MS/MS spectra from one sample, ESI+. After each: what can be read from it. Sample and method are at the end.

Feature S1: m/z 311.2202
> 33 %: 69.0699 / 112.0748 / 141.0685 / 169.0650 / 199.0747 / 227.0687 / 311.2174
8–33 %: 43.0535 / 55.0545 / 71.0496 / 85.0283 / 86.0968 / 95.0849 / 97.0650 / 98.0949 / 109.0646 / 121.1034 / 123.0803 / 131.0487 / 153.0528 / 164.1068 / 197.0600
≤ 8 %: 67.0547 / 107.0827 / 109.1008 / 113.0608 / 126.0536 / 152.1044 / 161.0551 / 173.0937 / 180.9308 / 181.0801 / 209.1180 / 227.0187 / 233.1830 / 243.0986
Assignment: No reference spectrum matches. Formula: undetermined. Low-mass fragments fit 123.0803 C8H11O+, 109.1008 C8H13+, 109.0646 C7H9O+, 97.0650 C6H9O+, 95.0849 C7H11+, 86.0968 C5H12N+, 85.0283 C4H5O2+, 71.0496 C4H7O+, 69.0699 C5H9+, 67.0547 C5H7+, 55.0545 C4H7+, 43.0535 C3H7+. Commonly read as 86.0968 (leucine or isoleucine immonium), though other structures fit.

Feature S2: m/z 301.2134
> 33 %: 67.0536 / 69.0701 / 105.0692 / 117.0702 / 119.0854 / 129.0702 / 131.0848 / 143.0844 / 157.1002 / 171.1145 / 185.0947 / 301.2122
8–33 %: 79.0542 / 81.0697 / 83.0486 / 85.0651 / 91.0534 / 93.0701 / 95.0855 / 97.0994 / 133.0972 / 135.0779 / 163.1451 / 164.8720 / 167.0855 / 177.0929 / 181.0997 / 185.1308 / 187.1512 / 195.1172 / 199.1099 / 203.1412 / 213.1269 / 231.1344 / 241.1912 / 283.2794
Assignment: Ion formula probably C18H30NaO2+. Estimated probability 0.68.
Peak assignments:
- 67.0536 = C5H7+
- 69.0701 = C5H9+
- 79.0542 = C6H7+
- 81.0697 = C6H9+
- 83.0486 = C5H7O+
- 85.0651 = C5H9O+
- 91.0534 = C7H7+
- 93.0701 = C7H9+
- 95.0855 = C7H11+
- 105.0692 = C8H9+
- 117.0702 = C9H9+
- 119.0854 = C9H11+
- 129.0702 = C10H9+
- 131.0848 = C10H11+
- 135.0779 = C7H12NaO+
- 143.0844 = C11H11+
- 157.1002 = C12H13+
- 231.1344 = C13H20NaO2+ (C5H10 lost)
- 301.2122 = C18H30NaO2+ precursor

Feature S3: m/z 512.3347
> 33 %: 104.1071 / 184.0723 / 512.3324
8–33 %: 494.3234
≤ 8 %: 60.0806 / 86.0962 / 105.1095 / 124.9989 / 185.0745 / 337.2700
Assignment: A weak lead: LPC 16:0;O, C24H50NO8P, [M+H]+. Estimated probability 0.96.
Peak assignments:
- 60.0806 = C3H10N+
- 86.0962 = C5H12N+
- 104.1071 = C5H14NO+
- 124.9989 = C2H6O4P+
- 184.0723 = C5H15NO4P+
- 494.3234 = C24H49NO7P+ (H2O lost)
- 512.3324 = C24H51NO8P+ precursor

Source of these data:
Species: Homo sapiens
MS platform: 6545 Q-TOF LC/MS
Title: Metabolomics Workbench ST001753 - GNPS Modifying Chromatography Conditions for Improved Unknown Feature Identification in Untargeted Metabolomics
Tags: GNPS
Repository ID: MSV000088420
